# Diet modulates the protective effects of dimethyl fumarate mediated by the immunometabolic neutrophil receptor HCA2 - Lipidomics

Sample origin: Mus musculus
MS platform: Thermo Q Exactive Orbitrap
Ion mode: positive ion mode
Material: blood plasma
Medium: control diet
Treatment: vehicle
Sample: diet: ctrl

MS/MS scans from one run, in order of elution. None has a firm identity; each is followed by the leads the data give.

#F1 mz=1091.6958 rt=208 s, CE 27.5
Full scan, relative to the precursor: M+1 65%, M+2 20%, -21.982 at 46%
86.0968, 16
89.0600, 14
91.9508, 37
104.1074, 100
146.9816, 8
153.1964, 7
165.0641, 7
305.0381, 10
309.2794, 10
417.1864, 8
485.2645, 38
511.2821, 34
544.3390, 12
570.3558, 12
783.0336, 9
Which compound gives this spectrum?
Small ions: 104.1074 C5H14NO+, 89.0600 C4H9O2+, 86.0968 C5H12N+. Possible markers: 104.1074 (choline), 86.0968 (leucine or isoleucine immonium). Formula: undetermined. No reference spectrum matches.

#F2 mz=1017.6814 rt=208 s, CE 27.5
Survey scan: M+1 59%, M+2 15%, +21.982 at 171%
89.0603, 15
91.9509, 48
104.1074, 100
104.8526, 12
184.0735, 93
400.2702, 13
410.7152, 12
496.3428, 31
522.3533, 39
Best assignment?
Small ions: 104.1074 C5H14NO+, 89.0603 C4H9O2+. Possible markers: 104.1074 (choline), 89.0603 (polyethylene glycol unit). Formula: undetermined. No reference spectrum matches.

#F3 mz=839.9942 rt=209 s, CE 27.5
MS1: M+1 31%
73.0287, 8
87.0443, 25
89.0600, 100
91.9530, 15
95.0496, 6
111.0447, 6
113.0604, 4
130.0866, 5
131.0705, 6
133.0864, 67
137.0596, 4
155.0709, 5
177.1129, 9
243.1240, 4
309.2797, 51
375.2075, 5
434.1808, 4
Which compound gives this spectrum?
Small ions: 89.0600 C4H9O2+, 87.0443 C4H7O2+, 73.0287 C3H5O2+. Possible markers: 89.0600 (polyethylene glycol unit). Formula: undetermined. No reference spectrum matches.

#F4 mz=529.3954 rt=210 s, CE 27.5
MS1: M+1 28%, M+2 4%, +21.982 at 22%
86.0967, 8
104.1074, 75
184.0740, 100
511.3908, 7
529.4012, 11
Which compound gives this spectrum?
Small ions: 104.1074 C5H14NO+, 86.0967 C5H12N+. Possible markers: 104.1074 (choline). Ranked ion formulas (unconfirmed): C25H58N2O7P+ (96% of fragment height). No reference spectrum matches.

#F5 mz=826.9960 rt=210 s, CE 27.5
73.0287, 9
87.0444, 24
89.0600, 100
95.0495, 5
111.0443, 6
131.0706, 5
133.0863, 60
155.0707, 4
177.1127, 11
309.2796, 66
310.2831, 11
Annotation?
Small ions: 89.0600 C4H9O2+, 87.0444 C4H7O2+, 73.0287 C3H5O2+. Possible markers: 89.0600 (polyethylene glycol unit). Formula: undetermined. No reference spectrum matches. The spectrum may be mixed.

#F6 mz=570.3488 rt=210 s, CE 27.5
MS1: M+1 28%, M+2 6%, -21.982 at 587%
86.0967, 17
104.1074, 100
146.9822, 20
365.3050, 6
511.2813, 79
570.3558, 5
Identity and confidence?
A weak lead: LPC 20:2, C28H54NO7P, [M+Na]+. Estimated probability 0.54.
Fragment ions: 86.0967 C5H12N+; 104.1074 C5H14NO+; 146.9822 C2H5NaO4P+; 511.2813 C25H45NaO7P+; 570.3558 C28H54NNaO7P+ (precursor)

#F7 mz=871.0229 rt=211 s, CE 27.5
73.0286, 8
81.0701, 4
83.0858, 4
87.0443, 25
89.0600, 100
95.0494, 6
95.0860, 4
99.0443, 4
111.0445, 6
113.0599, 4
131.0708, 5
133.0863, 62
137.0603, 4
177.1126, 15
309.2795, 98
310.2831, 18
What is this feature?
Small ions: 89.0600 C4H9O2+, 87.0443 C4H7O2+, 73.0286 C3H5O2+. Possible markers: 89.0600 (polyethylene glycol unit). Formula: undetermined. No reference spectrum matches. The spectrum may be mixed.

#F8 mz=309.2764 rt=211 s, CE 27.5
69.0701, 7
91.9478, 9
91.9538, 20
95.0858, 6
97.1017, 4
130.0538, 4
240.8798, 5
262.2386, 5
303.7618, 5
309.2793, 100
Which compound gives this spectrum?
Best ion formula, uncertain: C20H37O2+.

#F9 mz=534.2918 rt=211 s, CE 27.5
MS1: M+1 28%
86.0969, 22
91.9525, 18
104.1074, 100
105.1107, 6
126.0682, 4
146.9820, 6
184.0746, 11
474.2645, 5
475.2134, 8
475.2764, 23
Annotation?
A weak lead: LPC 16:0, C24H50NO7P, [M+K]+. Estimated probability 0.64.
Fragment ions: 86.0969 C5H12N+; 104.1074 C5H14NO+

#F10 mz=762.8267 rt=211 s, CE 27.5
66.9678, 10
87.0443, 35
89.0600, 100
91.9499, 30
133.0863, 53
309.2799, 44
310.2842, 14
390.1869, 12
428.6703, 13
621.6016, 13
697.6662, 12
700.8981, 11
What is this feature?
Small ions: 89.0600 C4H9O2+, 87.0443 C4H7O2+. Possible markers: 89.0600 (polyethylene glycol unit). Formula: undetermined. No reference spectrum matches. The spectrum may be mixed.

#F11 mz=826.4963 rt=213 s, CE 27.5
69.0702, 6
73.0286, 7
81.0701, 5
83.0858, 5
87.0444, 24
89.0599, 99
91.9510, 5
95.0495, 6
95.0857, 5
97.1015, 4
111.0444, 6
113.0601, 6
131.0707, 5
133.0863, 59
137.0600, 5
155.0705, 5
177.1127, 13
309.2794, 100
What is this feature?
Small ions: 89.0599 C4H9O2+, 87.0444 C4H7O2+, 73.0286 C3H5O2+, 69.0702 C5H9+. Possible markers: 89.0599 (polyethylene glycol unit). Formula: undetermined. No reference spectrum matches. The spectrum may be mixed.

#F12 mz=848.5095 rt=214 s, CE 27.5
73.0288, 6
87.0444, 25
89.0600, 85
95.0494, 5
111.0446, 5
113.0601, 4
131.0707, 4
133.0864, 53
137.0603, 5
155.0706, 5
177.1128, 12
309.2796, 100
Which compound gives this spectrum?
Small ions: 89.0600 C4H9O2+, 87.0444 C4H7O2+, 73.0288 C3H5O2+. Possible markers: 89.0600 (polyethylene glycol unit). Formula: undetermined. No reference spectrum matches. The spectrum may be mixed.

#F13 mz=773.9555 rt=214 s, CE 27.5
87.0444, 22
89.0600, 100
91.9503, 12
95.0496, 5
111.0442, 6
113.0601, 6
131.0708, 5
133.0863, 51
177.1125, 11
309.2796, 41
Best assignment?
Small ions: 89.0600 C4H9O2+, 87.0444 C4H7O2+. Possible markers: 89.0600 (polyethylene glycol unit). Formula: undetermined. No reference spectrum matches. The spectrum may be mixed.

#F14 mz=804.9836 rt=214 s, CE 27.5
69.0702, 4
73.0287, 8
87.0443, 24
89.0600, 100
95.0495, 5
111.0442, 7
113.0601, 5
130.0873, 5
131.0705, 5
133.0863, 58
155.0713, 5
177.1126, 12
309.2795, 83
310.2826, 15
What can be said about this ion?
Small ions: 89.0600 C4H9O2+, 87.0443 C4H7O2+, 73.0287 C3H5O2+. Possible markers: 89.0600 (polyethylene glycol unit). Formula: undetermined. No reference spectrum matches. The spectrum may be mixed.

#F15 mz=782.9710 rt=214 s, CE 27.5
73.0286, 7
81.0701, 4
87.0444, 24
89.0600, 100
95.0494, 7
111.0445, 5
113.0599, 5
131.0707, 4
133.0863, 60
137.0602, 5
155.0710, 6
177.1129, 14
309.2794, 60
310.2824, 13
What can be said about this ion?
Small ions: 89.0600 C4H9O2+, 87.0444 C4H7O2+, 73.0286 C3H5O2+. Possible markers: 89.0600 (polyethylene glycol unit). Formula: undetermined. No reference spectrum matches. The spectrum may be mixed.

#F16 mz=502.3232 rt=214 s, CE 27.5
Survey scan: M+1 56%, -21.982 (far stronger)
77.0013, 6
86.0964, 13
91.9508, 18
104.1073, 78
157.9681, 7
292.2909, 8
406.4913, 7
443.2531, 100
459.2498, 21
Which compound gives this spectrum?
C24H50NNaO6P+; most likely C24H50NO6P as [M+Na]+. No structure assigned. Class: Glycerophospholipids. Estimated probability 0.96.
Fragment ions: 86.0964 C5H12N+; 104.1073 C5H14NO+; 443.2531 C21H41NaO6P+
